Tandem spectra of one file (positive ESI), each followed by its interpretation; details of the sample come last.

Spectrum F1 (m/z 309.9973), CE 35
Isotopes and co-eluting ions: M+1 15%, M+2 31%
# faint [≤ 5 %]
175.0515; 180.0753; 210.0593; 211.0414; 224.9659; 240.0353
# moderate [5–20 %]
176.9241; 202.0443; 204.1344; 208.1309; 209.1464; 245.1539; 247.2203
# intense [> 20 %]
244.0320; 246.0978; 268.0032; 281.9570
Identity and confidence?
Reads as inorganic or metal-containing ion. A better scan would help confirm this. Eluted at 0.1 min.

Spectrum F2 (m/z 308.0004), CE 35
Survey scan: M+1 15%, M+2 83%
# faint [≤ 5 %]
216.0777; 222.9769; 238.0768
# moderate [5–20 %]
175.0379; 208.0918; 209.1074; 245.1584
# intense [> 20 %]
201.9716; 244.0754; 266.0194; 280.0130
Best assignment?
Reads as inorganic or metal-containing ion. A better scan would help confirm this. Eluted at 0.1 min.

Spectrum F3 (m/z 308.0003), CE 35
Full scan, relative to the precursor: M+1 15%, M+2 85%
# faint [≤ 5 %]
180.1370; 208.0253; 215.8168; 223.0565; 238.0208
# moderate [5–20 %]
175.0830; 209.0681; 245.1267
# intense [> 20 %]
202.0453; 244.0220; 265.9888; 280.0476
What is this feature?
Reads as inorganic or metal-containing ion. A better scan would help confirm this. Eluted at 0.1 min.

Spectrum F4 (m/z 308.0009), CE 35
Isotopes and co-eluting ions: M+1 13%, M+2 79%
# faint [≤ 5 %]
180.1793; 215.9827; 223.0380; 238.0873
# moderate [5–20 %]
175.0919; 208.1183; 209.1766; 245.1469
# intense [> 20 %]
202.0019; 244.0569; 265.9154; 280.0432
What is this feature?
Reads as inorganic or metal-containing ion. A better scan would help confirm this. Eluted at 0.1 min.

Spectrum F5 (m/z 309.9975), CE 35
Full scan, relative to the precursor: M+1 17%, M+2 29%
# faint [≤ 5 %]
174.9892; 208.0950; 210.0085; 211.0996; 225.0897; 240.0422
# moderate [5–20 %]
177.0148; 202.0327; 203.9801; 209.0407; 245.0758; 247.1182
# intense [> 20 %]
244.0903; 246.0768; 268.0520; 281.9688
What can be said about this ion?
Reads as inorganic or metal-containing ion. A better scan would help confirm this. Eluted at 0.0 min.

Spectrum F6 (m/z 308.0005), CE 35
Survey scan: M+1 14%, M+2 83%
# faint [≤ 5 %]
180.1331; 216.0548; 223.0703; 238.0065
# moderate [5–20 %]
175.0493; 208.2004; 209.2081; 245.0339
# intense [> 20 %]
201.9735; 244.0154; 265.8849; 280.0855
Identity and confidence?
Reads as inorganic or metal-containing ion. A better scan would help confirm this. Eluted at 0.0 min.

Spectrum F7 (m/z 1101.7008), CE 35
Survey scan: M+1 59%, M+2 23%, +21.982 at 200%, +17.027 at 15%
# faint [≤ 5 %]
339.1608; 391.1686; 514.2381; 536.2485; 598.3773; 619.3768; 632.3528; 637.2257; 745.5024; 833.6805; 892.2400
# moderate [5–20 %]
485.2105; 486.2847; 504.2517; 607.3463; 891.2720; 970.4465; 988.6095
# intense [> 20 %]
647.2588; 665.2820 [C34H41N4O10+]; 1043.3981; 1083.5071
Annotation?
[M+H]+ of C60H92N8O11; a weak lead is Aureobasidin A, CCC(C)C1NC(=O)C2CCCN2C(=O)C(Cc2ccccc2)N(C)C(=O)C(Cc2ccccc2)NC(=O)C(C(C)C)N(C)C(=O)C(C(C)CC)OC(=O)C(C(C)(C)O)N(C)C(=O)C(CC(C)C)NC(=O)C(C(C)C)N(C)C1=O or something close to it. Eluted at 0.1 min.

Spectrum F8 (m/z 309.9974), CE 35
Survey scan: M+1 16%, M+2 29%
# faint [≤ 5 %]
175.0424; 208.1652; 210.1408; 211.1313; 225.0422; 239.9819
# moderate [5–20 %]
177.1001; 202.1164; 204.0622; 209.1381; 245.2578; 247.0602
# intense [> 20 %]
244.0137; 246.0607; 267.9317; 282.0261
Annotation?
Reads as inorganic or metal-containing ion. A better scan would help confirm this. Eluted at 0.1 min.

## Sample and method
Study organism: Brassica oleracea var. capitata
Mass spectrometer: LTQ-FT (Thermo Fisher Scientific)
Run details: tissue: leaf; cultivar: YR Tenkuu; organism: Brassica oleracea var. capitata
Project: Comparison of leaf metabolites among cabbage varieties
